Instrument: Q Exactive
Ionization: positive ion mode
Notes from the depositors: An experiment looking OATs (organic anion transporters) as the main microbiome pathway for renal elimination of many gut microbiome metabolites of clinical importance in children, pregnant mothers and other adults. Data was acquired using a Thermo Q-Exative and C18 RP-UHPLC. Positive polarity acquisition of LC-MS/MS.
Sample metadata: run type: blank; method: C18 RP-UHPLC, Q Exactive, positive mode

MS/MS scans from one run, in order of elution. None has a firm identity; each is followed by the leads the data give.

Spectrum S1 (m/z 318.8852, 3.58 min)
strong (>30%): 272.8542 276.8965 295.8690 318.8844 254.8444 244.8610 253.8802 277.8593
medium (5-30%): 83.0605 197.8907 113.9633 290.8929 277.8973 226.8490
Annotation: Reads as inorganic or metal-containing ion.

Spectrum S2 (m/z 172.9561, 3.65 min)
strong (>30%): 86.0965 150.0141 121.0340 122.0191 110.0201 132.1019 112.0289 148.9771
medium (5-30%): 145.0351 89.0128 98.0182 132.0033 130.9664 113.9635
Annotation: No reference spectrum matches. No formula scored well.

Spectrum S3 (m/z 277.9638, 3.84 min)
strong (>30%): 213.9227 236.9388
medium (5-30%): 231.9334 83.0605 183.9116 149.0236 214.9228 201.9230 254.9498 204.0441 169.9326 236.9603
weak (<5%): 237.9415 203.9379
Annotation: Reads as inorganic or metal-containing ion.
